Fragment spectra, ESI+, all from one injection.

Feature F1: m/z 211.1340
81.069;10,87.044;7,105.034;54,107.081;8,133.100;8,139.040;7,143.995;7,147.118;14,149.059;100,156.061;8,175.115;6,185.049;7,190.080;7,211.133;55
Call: Mass differences fit CH2O2 + H2O to 147.118. Fragments with one fitting formula: 87.044 C4H7O2+. Retention time: 4.3 min.

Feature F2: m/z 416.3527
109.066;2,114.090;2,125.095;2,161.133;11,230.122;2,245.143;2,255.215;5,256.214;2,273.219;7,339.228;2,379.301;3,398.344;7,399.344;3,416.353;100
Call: Tentatively Tomatidine, CC1CCC2(NC1)OC1CC3C4CCC5CC(O)CCC5(C)C4CCC3(C)C1C2C (C27H45NO2, [M+H]+). Retention time: 4.3 min.

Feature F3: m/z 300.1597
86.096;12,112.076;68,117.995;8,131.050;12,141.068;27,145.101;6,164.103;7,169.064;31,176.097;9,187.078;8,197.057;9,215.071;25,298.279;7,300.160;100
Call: Composition C18H22NO3+; not identified further. Retention time: 4.4 min.

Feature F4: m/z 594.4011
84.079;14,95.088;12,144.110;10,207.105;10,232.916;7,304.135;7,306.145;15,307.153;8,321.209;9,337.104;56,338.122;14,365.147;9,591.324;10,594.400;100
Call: Tentative composition C33H56NO8+. A better scan would help confirm this. Retention time: 4.4 min.

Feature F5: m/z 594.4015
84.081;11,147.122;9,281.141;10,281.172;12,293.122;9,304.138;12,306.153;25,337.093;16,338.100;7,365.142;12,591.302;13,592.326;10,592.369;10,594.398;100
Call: Tentative composition C33H56NO8+. A better scan would help confirm this. Retention time: 4.4 min.

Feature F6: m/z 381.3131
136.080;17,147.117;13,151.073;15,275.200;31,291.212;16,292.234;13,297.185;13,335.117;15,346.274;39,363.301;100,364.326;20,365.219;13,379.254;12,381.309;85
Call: Tentative composition C22H41N2O3+. A better scan would help confirm this. Retention time: 4.4 min.

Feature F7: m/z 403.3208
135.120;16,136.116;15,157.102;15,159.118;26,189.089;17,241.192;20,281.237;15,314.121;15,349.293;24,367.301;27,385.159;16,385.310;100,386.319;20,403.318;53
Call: Ranked ion formulas (unconfirmed): C26H43O3+ (score 0.70, explains 25%). Under C26H43O3+: fragment formulas: 385.310 C26H41O2+, 157.102 C12H13+. Mass differences fit H2O to 385.310. Retention time: 4.4 min.

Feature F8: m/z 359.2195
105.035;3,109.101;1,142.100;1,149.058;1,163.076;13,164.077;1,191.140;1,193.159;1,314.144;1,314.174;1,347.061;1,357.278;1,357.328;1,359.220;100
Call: Tentative composition C20H32NaO4+. (p = 0.74). Retention time: 4.5 min.
Peak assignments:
359.220: precursor
193.159: C13H21O+
191.140: C11H20NaO+
163.076: C10H11O2+
109.101: C8H13+

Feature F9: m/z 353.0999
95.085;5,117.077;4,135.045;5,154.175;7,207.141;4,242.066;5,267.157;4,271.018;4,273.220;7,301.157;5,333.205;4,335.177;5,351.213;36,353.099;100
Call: Tentative composition C18H18NaO6+. A better scan would help confirm this. Retention time: 4.5 min.

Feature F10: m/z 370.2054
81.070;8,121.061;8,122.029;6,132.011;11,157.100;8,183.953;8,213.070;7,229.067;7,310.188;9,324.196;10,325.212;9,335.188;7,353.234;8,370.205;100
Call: Tentative composition C19H32NO4S+. A better scan would help confirm this. Retention time: 4.5 min.

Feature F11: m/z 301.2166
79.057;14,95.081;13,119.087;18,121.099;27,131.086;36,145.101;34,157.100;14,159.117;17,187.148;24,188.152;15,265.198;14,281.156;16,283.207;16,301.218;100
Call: Mass differences fit H2O to 283.207. Fragments with one fitting formula: 159.117 C12H15+, 145.101 C11H13+. Retention time: 4.5 min.

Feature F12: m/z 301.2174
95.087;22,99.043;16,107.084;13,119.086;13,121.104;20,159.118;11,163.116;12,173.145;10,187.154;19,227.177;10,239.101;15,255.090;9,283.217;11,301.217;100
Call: Composition C20H29O2+; not identified further. A better scan would help confirm this. Retention time: 4.5 min.

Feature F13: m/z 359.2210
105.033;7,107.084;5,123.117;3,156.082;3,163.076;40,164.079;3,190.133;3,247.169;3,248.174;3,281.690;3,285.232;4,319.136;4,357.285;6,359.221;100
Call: Tentative composition C20H32NaO4+. A better scan would help confirm this. (p = 0.81). Retention time: 4.5 min.
Peak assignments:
359.221: precursor
247.169: C16H23O2+
163.076: C10H11O2+
123.117: C9H15+
105.033: C7H5O+

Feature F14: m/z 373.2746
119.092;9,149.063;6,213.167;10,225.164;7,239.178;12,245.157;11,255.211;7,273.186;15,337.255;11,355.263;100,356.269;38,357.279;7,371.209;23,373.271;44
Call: Composition C24H37O3+; not identified further. Retention time: 4.5 min.

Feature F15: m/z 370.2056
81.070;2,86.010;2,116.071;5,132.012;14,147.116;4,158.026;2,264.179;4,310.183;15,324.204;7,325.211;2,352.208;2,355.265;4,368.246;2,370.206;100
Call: Tentative composition C19H32NO4S+. A better scan would help confirm this. (p = 0.68). Retention time: 4.5 min.
Peak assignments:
370.206: precursor
310.183: C17H28NO2S+
158.026: C6H8NO2S+
132.012: C4H6NO2S+
116.071: C5H10NO2+
81.070: C6H9+

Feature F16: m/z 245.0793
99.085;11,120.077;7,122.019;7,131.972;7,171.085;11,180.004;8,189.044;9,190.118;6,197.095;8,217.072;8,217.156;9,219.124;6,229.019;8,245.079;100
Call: Tentative composition C12H14NaO4+. A better scan would help confirm this. Retention time: 4.5 min.

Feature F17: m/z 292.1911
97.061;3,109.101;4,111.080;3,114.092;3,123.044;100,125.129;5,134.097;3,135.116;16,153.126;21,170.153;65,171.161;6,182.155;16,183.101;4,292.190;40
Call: Composition C17H26NO3+; not identified further. A better scan would help confirm this. (p = 0.94). Retention time: 4.6 min.
Peak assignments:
292.190: precursor
135.116: C10H15+
123.044: C7H7O2+

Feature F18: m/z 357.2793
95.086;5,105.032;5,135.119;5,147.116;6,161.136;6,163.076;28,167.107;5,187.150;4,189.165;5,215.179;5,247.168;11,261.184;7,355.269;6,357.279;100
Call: Tentative composition C24H37O2+. Retention time: 4.6 min.

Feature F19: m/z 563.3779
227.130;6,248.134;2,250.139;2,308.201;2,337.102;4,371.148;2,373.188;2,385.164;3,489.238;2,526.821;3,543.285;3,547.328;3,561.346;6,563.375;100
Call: Composition C27H56NaO10+; not identified further. This ion alone may not settle the call. Retention time: 4.6 min.

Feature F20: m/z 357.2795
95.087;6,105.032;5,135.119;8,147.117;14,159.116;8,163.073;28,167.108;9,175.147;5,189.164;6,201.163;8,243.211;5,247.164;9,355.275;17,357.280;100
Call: Tentative composition C24H37O2+. Retention time: 4.6 min.

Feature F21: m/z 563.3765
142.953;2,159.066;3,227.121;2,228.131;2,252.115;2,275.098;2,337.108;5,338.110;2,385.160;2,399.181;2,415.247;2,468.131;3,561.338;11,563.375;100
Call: Composition C27H56NaO10+; not identified further. This ion alone may not settle the call. Retention time: 4.6 min.

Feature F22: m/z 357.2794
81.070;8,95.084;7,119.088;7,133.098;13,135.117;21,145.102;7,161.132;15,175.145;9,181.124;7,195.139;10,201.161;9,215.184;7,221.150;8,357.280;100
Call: Composition C24H37O2+; not identified further. Retention time: 4.7 min.

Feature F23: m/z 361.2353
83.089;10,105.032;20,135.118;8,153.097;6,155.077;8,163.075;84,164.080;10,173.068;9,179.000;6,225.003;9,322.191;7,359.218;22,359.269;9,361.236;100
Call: Tentative composition C20H34NaO4+. A better scan would help confirm this. Retention time: 4.7 min.

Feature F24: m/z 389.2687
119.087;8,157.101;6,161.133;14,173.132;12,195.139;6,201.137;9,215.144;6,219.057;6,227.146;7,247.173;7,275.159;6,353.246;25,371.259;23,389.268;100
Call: Composition C24H37O4+; not identified further. Retention time: 4.7 min.

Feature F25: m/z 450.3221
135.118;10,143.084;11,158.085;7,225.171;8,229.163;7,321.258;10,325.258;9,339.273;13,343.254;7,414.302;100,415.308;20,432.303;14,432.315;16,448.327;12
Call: Composition C26H44NO5+; not identified further. Retention time: 4.7 min.

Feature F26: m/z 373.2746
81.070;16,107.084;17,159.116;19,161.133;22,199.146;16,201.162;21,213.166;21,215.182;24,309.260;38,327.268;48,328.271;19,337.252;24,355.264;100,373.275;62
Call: Composition C24H37O3+; not identified further. Retention time: 4.7 min.

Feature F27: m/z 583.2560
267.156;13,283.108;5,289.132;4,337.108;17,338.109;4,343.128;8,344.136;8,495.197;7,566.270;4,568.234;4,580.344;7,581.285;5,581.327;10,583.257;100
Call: Tentative composition C33H35N4O6+. Retention time: 4.8 min.

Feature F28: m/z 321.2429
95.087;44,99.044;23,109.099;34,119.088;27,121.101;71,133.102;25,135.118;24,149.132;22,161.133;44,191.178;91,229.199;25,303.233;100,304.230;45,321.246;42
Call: Tentative composition C20H33O3+. A better scan would help confirm this. Retention time: 4.8 min.

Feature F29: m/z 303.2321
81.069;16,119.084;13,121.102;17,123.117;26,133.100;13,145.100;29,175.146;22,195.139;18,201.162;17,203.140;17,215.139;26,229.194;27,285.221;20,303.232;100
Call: Composition C20H31O2+; not identified further. Retention time: 4.8 min.

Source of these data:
Organism: Homo sapiens
Instrument: maXis
Run details: material: feces
Dataset: Danone fermentation study
